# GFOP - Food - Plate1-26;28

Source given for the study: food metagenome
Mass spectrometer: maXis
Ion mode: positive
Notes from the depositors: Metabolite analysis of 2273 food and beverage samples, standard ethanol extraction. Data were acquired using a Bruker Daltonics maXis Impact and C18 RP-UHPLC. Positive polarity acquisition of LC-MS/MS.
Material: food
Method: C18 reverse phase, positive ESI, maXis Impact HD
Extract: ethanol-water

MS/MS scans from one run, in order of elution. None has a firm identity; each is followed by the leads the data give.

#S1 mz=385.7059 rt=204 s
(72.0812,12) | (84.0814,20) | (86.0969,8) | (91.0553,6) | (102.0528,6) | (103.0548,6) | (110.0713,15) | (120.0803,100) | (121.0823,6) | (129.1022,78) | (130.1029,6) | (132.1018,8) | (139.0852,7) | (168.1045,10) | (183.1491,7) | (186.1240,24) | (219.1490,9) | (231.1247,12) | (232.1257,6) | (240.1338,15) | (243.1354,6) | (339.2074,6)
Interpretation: By mass alone: 132.1018 C6H14NO2+, 129.1022 C6H13N2O+, 120.0803 C8H10N+, 110.0713 C5H8N3+, 103.0548 C8H7+, 86.0969 C5H12N+, 84.0814 C5H10N+, 72.0812 C4H10N+. Commonly read as 120.0803 (phenylalanine immonium), 84.0814 (lysine or pipecolate immonium), though other structures fit. No formula scored well. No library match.

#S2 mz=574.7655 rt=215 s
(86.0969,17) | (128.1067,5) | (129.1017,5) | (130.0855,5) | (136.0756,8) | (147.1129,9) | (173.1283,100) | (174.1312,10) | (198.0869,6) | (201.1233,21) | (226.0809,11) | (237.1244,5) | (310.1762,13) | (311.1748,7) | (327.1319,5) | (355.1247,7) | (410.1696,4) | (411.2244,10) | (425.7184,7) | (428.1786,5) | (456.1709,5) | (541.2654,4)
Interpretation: By mass alone: 147.1129 C6H15N2O2+, 136.0756 C8H10NO+, 86.0969 C5H12N+. Commonly read as 86.0969 (leucine or isoleucine immonium), though other structures fit. No formula scored well. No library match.

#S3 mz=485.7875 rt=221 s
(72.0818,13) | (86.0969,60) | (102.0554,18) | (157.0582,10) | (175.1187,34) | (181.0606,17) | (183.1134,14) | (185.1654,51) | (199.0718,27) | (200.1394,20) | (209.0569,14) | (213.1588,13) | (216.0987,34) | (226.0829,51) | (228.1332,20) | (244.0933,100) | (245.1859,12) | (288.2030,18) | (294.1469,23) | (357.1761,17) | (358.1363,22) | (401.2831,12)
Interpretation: By mass alone: 102.0554 C4H8NO2+, 86.0969 C5H12N+. Commonly read as 86.0969 (leucine or isoleucine immonium), though other structures fit. No formula scored well. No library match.

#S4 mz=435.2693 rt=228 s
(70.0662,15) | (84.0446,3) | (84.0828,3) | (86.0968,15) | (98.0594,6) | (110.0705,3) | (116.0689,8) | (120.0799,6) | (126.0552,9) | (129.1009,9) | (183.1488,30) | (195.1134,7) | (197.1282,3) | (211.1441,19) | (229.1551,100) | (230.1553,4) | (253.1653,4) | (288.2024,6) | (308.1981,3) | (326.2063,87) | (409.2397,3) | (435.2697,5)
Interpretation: By mass alone: 126.0552 C6H8NO2+, 86.0968 C5H12N+. No formula scored well. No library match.

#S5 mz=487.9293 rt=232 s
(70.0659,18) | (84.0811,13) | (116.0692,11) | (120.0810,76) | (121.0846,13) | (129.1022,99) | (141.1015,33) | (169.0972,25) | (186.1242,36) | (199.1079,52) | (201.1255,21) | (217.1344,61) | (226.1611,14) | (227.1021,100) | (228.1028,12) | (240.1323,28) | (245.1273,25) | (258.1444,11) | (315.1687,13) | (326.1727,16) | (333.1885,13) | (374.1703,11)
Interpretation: By mass alone: 169.0972 C8H13N2O2+, 129.1022 C6H13N2O+, 120.0810 C8H10N+, 84.0811 C5H10N+. Commonly read as 120.0810 (phenylalanine immonium), though other structures fit. No formula scored well. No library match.

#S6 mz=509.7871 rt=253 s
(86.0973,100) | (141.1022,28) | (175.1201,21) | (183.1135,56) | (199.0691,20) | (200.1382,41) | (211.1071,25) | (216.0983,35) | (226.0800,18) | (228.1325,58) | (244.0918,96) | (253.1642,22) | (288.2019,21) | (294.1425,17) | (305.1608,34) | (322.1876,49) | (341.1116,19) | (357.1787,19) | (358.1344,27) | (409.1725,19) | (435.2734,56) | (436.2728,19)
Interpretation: By mass alone: 141.1022 C7H13N2O+. No formula scored well. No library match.

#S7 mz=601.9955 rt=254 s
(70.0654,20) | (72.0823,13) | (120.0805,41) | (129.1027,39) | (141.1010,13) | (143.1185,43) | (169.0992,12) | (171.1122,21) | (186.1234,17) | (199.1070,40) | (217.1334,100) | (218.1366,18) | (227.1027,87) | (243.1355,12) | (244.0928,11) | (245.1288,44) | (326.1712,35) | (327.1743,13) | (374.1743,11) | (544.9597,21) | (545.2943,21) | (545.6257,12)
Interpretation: By mass alone: 143.1185 C7H15N2O+, 129.1027 C6H13N2O+, 120.0805 C8H10N+, 70.0654 C4H8N+. Commonly read as 120.0805 (phenylalanine immonium), 70.0654 (proline immonium), though other structures fit. No formula scored well. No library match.

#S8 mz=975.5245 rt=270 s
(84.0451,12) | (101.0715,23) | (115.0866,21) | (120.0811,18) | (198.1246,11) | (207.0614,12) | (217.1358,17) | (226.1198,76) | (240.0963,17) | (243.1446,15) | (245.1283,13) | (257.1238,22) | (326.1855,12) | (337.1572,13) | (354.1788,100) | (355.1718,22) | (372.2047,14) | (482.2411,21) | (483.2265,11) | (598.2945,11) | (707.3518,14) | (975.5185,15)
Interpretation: By mass alone: 120.0811 C8H10N+, 115.0866 C5H11N2O+, 101.0715 C4H9N2O+, 84.0451 C4H6NO+. Commonly read as 120.0811 (phenylalanine immonium), though other structures fit. No formula scored well. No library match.
